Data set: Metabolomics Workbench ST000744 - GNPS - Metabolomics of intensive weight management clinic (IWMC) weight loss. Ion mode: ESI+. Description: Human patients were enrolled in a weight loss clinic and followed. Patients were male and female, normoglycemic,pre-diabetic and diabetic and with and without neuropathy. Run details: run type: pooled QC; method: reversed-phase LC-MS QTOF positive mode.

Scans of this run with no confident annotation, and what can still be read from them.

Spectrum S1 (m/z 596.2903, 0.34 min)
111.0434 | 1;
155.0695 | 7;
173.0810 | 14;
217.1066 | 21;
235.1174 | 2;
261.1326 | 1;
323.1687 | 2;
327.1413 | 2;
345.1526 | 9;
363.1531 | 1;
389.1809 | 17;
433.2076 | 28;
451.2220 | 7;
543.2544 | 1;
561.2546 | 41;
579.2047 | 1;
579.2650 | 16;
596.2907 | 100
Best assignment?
Best ion formula, uncertain: C26H46NO14+.
Assigned peaks: m/z 155.0695 C8H11O3+; m/z 173.0810 C8H13O4+; m/z 217.1066 C10H17O5+; m/z 235.1174 C10H19O6+; m/z 323.1687 C14H27O8+; m/z 327.1413 C16H23O7+; m/z 345.1526 C16H25O8+; m/z 389.1809 C18H29O9+; m/z 433.2076 C20H33O10+; m/z 561.2546 C26H41O13+ (H2O + NH3 lost); m/z 579.2650 C26H43O14+ (NH3 lost); m/z 596.2907 precursor
Possible structures for C26H42O14 [M+NH4]+ (probability): 22% O=C(O)CCCCC(=O)OCCOCCOC(=O)CCCCC(=O)OCCOCCOC(=O)CCCCC(=O)O (in silico); 78% not listed

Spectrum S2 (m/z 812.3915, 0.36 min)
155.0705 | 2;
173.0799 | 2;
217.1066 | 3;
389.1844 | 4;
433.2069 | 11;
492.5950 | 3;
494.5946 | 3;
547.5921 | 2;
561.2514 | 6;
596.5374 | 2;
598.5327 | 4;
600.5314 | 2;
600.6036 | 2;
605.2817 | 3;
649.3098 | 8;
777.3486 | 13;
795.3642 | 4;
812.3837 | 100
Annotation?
Losses from the precursor: NH3 to 795.3642. By mass alone: 155.0705 C8H11O3+.

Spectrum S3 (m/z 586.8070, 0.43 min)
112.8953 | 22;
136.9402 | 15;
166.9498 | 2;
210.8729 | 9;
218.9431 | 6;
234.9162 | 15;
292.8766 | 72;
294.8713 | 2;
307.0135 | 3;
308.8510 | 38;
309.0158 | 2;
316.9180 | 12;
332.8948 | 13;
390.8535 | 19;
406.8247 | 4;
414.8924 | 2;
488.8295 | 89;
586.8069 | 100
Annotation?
Likely inorganic or metal-containing ion.

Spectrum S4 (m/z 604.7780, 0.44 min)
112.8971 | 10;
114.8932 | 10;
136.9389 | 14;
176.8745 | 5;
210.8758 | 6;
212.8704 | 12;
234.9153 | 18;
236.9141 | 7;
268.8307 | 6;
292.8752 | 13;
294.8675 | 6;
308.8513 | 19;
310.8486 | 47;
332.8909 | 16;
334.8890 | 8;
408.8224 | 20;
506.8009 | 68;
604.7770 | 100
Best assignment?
Likely inorganic or metal-containing ion.

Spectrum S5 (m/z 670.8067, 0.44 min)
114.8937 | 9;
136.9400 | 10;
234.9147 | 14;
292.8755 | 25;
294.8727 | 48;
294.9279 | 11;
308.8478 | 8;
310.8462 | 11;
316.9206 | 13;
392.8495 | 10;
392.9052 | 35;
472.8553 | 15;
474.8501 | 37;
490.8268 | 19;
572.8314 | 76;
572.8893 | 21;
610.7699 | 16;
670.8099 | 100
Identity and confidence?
Likely inorganic or metal-containing ion.

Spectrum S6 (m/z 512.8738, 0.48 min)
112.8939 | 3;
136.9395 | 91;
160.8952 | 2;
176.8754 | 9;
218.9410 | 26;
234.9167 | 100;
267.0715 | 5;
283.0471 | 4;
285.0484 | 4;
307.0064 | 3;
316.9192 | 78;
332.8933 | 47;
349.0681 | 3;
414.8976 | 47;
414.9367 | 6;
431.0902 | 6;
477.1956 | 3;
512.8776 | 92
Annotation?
Likely inorganic or metal-containing ion.

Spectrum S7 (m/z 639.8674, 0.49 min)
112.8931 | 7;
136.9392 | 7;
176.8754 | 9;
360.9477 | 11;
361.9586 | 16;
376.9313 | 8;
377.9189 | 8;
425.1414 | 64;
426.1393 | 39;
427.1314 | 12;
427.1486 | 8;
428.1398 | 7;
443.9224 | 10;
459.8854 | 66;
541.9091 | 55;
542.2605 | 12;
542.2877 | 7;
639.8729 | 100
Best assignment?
Likely inorganic or metal-containing ion.

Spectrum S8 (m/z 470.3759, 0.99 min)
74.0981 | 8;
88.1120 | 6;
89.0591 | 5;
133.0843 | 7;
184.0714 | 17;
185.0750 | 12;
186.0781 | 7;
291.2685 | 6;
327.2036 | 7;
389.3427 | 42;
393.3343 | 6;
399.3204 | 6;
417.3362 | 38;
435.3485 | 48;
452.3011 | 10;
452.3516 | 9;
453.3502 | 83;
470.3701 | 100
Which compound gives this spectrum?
By mass alone: 89.0591 C4H9O2+, 88.1120 C5H14N+.

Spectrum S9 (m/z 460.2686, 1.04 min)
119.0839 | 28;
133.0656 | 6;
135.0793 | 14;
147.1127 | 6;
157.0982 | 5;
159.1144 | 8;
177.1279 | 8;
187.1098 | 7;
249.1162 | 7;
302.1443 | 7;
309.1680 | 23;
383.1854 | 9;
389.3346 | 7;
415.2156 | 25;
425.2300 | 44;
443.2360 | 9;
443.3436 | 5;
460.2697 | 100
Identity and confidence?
Best ion formula, uncertain: C26H38NO6+. This scan alone may not settle the call.

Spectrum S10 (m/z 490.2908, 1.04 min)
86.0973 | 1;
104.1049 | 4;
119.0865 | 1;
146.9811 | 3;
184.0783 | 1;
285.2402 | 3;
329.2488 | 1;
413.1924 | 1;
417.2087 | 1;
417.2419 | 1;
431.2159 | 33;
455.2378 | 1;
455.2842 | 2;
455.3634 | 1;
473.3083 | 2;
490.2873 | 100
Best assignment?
Likely the lipid LPC 14:0 (C22H46NO7P, [M+Na]+). This scan alone may not settle the call.
Assigned peaks: m/z 146.9811 C2H5NaO4P+; m/z 285.2402 C17H33O3+; m/z 431.2159 C19H37NaO7P+ (C3H9N lost); m/z 490.2873 precursor

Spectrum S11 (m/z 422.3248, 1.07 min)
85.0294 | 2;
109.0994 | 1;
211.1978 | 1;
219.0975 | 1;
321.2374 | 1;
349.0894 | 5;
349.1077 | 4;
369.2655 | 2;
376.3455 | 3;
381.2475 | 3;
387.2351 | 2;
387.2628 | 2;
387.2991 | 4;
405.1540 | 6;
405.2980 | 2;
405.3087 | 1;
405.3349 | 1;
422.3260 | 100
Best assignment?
Losses from the precursor: NH3 to 405.2980.

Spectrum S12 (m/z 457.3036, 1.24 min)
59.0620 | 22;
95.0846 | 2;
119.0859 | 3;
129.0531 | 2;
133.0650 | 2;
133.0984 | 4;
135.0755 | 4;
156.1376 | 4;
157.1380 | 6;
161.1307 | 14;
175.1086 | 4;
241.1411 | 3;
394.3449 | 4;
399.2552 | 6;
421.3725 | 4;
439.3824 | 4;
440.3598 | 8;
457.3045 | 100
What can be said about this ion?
By mass alone: 119.0859 C9H11+, 95.0846 C7H11+.

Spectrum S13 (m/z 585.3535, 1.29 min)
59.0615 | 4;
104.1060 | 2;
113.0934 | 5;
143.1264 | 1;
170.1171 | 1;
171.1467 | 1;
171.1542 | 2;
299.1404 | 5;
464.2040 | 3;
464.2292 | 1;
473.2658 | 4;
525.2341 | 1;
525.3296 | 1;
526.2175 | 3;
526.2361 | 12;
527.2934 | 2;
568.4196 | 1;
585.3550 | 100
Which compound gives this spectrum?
Losses from the precursor: C2H4O2 to 525.3296. By mass alone: 104.1060 C5H14NO+.

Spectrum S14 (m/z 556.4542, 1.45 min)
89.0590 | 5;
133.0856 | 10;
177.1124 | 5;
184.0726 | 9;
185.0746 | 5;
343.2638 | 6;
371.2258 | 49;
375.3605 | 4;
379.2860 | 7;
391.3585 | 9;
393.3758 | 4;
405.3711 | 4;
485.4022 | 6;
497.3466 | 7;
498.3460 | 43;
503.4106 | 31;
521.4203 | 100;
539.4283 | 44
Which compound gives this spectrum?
Best ion formula, uncertain: C32H62NO6+. Another ion of the same compound would help confirm this.
Assigned peaks: m/z 375.3605 C26H47O+; m/z 405.3711 C27H49O2+; m/z 503.4106 C32H55O4+ (2 H2O + NH3 lost); m/z 521.4203 C32H57O5+ (H2O + NH3 lost); m/z 539.4283 C32H59O6+ (NH3 lost)

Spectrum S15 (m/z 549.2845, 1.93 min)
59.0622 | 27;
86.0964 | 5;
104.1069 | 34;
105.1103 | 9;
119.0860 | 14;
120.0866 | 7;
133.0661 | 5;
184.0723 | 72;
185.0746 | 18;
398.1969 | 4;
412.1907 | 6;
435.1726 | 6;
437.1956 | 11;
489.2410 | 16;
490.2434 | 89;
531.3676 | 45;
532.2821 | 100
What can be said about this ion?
By mass alone: 119.0860 C9H11+, 104.1069 C5H14NO+. Often a marker: 104.1069 (choline); isomers are possible.
